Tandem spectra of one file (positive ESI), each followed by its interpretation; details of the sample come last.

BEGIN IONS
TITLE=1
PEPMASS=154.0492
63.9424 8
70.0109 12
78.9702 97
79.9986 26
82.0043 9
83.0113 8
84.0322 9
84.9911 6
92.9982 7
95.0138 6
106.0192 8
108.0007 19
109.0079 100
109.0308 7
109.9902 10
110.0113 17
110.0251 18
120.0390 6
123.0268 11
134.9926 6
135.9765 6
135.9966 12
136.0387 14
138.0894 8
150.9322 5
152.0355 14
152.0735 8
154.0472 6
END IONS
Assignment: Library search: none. No confident formula. Losses from the precursor: H2O to 136.0387. Low-mass fragments fit 95.0138 C5H3O2+. tR 0.3 min.

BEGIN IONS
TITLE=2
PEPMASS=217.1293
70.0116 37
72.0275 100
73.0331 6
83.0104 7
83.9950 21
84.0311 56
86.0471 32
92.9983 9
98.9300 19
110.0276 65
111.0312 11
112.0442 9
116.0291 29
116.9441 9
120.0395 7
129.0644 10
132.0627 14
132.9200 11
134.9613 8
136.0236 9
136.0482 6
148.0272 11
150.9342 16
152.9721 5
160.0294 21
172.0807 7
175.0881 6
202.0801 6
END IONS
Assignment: Likely inorganic or metal-containing ion. A better scan would help confirm this. tR 0.4 min.

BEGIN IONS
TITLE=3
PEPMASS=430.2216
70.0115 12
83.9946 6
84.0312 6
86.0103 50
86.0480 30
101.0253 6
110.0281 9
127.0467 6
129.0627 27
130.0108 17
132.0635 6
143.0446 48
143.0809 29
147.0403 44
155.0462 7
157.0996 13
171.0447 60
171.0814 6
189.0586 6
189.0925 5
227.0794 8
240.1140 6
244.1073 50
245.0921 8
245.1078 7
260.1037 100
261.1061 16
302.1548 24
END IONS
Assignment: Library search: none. No confident formula. Low-mass fragments fit 143.0809 C6H11N2O2+, 143.0446 C5H7N2O3+. tR 1.3 min.

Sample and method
Mass spectrometer: impact HD
Study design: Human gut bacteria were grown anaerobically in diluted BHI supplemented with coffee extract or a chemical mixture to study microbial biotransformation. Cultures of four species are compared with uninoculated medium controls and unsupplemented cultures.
This injection: setting: anaerobic; time: 48 h; run type: medium control; treatment: coffee extract; medium: diluted BHI; extract: 50% methanol-water
Title: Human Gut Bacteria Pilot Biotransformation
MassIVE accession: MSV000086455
